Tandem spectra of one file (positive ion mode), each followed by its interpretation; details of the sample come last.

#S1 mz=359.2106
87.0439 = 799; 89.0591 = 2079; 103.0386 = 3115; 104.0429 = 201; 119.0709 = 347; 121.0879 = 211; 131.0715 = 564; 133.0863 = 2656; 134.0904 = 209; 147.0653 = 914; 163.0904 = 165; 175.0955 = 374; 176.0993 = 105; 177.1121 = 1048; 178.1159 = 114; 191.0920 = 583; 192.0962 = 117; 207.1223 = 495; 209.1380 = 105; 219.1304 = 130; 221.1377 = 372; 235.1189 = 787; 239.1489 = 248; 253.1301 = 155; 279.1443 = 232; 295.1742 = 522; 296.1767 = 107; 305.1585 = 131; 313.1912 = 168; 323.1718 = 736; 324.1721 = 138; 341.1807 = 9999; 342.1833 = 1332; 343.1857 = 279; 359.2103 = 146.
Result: Probably not a sample metabolite as such: magnesium adduct ion, MgC17H35O4S+. Eluted at 2.6 min.

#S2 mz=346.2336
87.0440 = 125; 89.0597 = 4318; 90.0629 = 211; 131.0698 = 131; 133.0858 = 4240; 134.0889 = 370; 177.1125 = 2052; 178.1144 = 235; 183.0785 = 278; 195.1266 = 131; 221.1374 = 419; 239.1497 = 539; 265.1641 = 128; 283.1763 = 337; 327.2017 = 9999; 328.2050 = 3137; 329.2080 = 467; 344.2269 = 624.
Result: Small ions: 89.0597 C4H9O2+. Possible markers: 89.0597 (polyethylene glycol unit). No formula scored well. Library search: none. Eluted at 2.6 min.

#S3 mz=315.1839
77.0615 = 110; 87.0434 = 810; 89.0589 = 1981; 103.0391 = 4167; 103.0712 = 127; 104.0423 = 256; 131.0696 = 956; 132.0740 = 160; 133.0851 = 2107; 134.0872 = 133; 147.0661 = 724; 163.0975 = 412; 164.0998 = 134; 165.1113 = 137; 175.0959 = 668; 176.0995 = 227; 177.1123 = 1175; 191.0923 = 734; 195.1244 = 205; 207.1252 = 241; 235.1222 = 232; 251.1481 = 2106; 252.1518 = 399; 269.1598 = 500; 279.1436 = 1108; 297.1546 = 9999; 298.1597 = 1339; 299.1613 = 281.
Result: Probably not a sample metabolite as such: magnesium adduct ion, MgC15H31O3S+. Eluted at 2.5 min.

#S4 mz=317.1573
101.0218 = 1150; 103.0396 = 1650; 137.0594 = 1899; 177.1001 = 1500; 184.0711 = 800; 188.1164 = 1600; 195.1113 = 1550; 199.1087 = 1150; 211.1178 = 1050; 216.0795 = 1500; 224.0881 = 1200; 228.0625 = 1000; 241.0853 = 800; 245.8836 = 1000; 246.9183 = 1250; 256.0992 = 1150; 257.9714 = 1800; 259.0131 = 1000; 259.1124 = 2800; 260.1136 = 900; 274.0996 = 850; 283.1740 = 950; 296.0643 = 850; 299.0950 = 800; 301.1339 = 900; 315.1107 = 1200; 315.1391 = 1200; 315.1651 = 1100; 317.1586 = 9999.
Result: Ion formula probably C13H26NaO7+. Another ion of the same compound would help confirm this. Eluted at 2.5 min.

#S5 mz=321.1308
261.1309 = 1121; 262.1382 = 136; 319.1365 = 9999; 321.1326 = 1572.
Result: Ion formula probably C15H22NaO6+. Another ion of the same compound would help confirm this. Much of the strong signal is not assigned to this ion. Eluted at 2.4 min.

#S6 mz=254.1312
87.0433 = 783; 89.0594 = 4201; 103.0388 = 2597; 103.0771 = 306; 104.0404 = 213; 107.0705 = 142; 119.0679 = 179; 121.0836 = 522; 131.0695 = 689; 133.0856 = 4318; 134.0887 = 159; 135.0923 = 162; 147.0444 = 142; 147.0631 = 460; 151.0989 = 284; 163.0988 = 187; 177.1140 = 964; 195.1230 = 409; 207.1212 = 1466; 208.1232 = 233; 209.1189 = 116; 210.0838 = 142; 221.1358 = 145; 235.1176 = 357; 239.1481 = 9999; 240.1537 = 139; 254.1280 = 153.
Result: No formula scored well. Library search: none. Eluted at 2.3 min.

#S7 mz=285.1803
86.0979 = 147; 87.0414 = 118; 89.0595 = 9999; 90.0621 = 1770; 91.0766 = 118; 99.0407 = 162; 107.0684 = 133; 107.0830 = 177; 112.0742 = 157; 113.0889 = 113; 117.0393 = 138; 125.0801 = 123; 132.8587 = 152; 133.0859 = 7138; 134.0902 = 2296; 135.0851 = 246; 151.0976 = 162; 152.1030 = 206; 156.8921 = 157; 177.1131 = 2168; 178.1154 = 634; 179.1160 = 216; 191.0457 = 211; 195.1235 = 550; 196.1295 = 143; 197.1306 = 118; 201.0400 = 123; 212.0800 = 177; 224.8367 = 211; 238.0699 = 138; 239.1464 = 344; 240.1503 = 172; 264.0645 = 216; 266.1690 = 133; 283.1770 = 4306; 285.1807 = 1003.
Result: Small ions: 89.0595 C4H9O2+. Possible markers: 89.0595 (polyethylene glycol unit). No formula scored well. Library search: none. Eluted at 2.4 min.

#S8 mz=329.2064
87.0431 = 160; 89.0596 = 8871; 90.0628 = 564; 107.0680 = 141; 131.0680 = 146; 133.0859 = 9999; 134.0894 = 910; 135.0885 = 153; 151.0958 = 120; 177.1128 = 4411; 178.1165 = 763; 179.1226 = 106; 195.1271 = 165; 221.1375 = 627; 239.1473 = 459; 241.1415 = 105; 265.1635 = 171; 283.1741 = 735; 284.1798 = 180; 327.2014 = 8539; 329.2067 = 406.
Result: Small ions: 89.0596 C4H9O2+. Possible markers: 89.0596 (polyethylene glycol unit). No formula scored well. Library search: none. Eluted at 2.6 min.

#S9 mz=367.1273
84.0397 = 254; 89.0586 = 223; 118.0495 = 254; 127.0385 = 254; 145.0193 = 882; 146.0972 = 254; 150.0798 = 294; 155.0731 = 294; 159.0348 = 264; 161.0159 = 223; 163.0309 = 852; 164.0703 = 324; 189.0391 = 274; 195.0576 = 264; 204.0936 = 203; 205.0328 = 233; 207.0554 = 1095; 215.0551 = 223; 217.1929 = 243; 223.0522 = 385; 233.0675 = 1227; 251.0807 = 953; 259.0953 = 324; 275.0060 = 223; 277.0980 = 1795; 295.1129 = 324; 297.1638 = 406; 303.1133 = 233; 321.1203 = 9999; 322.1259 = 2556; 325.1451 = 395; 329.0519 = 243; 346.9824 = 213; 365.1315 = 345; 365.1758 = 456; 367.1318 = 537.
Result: Ion formula probably C20H19N2O5+. A better scan would help confirm this. Eluted at 2.4 min.

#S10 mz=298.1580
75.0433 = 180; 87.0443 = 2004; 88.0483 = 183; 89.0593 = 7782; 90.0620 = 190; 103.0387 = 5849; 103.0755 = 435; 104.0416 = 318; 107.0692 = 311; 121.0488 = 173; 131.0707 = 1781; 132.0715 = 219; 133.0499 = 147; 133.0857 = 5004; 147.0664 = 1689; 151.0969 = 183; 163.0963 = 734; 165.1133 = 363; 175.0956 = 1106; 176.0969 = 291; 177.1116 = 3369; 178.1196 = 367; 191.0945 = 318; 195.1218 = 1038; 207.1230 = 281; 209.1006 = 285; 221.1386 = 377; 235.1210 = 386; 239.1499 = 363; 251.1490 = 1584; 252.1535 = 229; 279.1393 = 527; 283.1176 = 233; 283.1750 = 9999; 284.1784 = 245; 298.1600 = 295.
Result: Small ions: 89.0593 C4H9O2+, 87.0443 C4H7O2+. Possible markers: 89.0593 (polyethylene glycol unit). No formula scored well. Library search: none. Eluted at 2.5 min.

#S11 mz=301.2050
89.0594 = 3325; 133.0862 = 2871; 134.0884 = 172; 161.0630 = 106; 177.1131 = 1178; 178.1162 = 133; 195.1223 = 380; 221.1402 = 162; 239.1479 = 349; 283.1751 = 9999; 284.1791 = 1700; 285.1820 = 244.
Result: Small ions: 89.0594 C4H9O2+. Possible markers: 89.0594 (polyethylene glycol unit). No formula scored well. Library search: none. Eluted at 2.5 min.

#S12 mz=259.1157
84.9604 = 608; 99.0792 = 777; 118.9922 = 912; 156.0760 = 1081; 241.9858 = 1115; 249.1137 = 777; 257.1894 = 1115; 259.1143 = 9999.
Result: Ion formula probably C10H20NaO6+. Another ion of the same compound would help confirm this. Eluted at 2.5 min.

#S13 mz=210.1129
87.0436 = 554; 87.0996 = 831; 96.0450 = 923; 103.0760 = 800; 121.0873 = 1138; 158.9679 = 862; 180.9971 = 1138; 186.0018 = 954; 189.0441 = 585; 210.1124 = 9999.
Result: Ion formula probably C11H16NO3+. A better scan would help confirm this. Eluted at 2.4 min.

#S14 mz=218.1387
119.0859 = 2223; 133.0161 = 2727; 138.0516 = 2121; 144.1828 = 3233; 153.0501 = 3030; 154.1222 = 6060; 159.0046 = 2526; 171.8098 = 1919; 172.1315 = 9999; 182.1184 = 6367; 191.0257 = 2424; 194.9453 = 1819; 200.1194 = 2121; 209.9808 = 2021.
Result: The ion is C10H20NO4+. Eluted at 2.3 min.

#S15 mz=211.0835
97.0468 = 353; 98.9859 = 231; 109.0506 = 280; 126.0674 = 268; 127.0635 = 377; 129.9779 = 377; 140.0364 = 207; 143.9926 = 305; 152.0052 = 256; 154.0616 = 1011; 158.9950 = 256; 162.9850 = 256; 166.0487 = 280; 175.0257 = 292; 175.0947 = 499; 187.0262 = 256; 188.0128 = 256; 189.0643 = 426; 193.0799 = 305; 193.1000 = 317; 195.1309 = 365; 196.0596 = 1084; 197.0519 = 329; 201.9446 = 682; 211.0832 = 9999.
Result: The ion is C8H11N4O3+. A better scan would help confirm this. Eluted at 2.3 min.

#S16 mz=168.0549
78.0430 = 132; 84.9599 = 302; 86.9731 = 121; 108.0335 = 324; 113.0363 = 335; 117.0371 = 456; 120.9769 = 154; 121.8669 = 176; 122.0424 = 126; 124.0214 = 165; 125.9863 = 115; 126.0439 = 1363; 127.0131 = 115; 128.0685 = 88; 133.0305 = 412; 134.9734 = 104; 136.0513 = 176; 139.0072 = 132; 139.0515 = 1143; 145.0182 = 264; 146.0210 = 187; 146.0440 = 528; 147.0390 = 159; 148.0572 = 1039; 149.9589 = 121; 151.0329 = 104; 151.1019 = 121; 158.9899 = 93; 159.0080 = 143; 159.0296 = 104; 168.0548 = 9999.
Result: Precursor loses C2H2O to 126.0439, C2H4O2 to 108.0335. No formula scored well. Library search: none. Eluted at 2.5 min.

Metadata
Source: Homo sapiens
Mass spectrometer: maXis impact HD
Preparation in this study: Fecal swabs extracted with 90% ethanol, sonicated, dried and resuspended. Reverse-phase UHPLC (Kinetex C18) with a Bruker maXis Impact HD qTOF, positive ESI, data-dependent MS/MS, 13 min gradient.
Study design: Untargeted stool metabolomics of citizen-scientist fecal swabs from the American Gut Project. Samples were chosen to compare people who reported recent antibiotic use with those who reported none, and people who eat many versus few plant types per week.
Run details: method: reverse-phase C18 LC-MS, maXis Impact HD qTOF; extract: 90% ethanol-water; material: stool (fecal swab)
Title: American Gut Phase 1 - Metabolomics
